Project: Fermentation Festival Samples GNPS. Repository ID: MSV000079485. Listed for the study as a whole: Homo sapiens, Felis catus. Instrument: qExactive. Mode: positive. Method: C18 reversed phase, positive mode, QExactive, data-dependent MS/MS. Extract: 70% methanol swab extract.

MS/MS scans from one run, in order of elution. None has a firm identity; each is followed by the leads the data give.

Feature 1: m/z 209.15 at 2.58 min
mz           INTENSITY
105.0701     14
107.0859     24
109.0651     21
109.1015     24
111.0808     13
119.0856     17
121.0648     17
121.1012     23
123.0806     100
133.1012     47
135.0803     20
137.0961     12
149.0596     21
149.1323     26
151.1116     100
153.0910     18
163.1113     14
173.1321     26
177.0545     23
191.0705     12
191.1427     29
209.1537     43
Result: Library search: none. Formula: undetermined.

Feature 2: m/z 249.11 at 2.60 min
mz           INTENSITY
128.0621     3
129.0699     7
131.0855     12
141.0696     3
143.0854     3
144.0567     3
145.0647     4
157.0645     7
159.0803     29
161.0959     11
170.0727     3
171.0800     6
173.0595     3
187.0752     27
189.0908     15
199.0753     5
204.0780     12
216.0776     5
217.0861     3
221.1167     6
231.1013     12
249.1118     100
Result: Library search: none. Formula: undetermined. By mass alone: 143.0854 C11H11+, 141.0696 C11H9+.

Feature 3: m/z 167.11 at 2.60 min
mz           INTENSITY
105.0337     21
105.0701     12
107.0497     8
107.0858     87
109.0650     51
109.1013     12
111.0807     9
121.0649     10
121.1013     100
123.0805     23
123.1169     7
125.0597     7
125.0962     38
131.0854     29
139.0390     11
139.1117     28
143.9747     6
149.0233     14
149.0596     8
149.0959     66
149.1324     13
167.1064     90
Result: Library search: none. Formula: undetermined.

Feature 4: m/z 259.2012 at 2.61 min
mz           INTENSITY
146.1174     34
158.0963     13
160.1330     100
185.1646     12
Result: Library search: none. Formula: undetermined.

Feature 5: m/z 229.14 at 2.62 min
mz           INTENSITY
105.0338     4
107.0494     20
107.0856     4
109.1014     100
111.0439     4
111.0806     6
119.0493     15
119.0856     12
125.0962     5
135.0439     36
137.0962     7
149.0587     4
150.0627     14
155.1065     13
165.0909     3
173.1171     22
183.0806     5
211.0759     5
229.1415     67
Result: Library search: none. Formula: undetermined.

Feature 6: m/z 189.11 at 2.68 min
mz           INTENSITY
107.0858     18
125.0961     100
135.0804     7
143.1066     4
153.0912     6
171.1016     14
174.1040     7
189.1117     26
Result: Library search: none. Formula: undetermined.

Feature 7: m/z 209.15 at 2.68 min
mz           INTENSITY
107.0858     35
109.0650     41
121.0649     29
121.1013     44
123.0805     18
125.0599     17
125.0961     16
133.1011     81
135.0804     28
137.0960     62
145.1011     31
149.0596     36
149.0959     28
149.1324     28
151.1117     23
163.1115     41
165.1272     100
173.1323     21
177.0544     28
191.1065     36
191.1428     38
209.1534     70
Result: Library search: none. Formula: undetermined.

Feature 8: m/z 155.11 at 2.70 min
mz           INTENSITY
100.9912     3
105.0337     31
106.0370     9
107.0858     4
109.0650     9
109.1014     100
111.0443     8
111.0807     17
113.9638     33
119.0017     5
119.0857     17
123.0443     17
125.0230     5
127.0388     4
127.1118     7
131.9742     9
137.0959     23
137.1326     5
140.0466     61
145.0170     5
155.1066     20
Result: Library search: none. Formula: undetermined.

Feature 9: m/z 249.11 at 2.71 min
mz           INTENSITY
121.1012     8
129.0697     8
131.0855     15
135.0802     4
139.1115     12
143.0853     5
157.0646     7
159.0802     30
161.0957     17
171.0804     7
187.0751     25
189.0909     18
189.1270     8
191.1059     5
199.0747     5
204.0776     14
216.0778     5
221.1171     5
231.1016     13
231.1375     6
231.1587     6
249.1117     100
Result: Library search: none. Formula: undetermined. By mass alone: 143.0853 C11H11+, 121.1012 C9H13+.

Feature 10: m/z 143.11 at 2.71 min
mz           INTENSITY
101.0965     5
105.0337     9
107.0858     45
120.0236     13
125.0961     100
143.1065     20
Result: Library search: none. Formula: undetermined.

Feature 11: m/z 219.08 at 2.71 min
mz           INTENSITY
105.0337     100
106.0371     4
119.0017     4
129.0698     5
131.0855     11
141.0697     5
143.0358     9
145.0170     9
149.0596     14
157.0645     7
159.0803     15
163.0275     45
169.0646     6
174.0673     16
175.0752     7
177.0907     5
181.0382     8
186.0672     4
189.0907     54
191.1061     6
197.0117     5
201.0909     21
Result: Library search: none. Formula: undetermined.

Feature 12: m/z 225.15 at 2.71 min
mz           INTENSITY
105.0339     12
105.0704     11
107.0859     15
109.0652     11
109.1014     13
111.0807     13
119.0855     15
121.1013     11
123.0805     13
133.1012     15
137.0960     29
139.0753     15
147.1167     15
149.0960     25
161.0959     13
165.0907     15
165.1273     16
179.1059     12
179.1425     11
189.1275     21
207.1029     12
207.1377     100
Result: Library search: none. Formula: undetermined. By mass alone: 147.1167 C11H15+, 133.1012 C10H13+, 123.0805 C8H11O+, 121.1013 C9H13+, 119.0855 C9H11+, 111.0807 C7H11O+, 109.1014 C8H13+, 109.0652 C7H9O+, 107.0859 C8H11+, 105.0704 C8H9+.

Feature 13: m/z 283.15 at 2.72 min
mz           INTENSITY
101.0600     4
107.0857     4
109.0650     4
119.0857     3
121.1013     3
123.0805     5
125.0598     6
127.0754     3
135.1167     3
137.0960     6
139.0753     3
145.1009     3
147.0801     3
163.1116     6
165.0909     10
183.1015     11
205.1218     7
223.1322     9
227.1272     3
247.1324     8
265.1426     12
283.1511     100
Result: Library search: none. Formula: undetermined. By mass alone: 145.1009 C11H13+, 127.0754 C7H11O2+, 121.1013 C9H13+, 119.0857 C9H11+, 107.0857 C8H11+, 101.0600 C5H9O2+.

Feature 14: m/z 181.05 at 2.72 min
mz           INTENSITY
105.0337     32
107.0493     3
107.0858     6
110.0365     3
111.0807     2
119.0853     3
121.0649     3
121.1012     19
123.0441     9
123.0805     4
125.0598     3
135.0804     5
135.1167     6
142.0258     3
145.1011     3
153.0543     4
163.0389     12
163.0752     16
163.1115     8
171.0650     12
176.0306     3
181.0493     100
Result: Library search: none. Formula: undetermined. By mass alone: 125.0598 C7H9O2+, 123.0441 C7H7O2+, 121.0649 C8H9O+, 107.0493 C7H7O+.

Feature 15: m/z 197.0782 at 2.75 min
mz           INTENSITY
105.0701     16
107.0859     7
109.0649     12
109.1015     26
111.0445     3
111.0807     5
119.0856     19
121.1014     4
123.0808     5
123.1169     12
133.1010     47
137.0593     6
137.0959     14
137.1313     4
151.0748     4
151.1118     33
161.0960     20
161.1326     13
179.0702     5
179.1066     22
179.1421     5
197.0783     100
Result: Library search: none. Formula: undetermined. By mass alone: 111.0807 C7H11O+.

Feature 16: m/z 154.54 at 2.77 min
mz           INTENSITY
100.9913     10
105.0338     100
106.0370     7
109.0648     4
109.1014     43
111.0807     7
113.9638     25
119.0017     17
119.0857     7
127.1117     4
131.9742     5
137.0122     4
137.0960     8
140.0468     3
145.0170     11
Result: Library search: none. Formula: undetermined.

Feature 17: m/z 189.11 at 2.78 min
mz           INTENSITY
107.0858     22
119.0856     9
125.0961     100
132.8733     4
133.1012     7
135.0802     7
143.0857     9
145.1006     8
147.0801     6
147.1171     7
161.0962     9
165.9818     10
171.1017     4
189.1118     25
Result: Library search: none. Formula: undetermined.

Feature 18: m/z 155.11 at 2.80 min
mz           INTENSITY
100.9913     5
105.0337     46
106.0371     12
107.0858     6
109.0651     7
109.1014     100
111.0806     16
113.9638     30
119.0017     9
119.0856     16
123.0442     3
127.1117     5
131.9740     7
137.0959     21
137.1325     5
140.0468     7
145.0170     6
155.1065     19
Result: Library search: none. Formula: undetermined.

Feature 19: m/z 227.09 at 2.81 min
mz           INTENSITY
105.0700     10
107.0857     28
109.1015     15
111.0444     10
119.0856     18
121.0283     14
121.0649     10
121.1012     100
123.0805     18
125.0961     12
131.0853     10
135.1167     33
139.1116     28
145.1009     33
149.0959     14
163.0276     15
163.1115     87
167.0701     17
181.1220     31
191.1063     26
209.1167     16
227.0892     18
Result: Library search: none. Formula: undetermined. By mass alone: 125.0961 C8H13O+, 123.0805 C8H11O+, 121.1012 C9H13+, 121.0649 C8H9O+, 119.0856 C9H11+, 111.0444 C6H7O2+, 109.1015 C8H13+, 107.0857 C8H11+, 105.0700 C8H9+.

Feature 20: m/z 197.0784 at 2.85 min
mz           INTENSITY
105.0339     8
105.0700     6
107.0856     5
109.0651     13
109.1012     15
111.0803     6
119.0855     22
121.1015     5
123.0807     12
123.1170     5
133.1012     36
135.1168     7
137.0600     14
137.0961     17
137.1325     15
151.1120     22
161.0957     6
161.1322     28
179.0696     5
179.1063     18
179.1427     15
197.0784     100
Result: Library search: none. Formula: undetermined.

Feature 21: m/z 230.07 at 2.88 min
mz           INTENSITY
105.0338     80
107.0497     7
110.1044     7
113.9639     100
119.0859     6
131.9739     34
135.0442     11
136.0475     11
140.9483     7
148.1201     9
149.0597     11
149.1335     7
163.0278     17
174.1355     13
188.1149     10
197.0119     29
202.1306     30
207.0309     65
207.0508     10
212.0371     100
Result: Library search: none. Formula: undetermined. By mass alone: 107.0497 C7H7O+.

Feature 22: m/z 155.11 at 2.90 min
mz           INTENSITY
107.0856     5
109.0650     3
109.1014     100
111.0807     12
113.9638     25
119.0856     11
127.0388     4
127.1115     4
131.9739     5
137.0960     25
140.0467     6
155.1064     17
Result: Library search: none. Formula: undetermined.
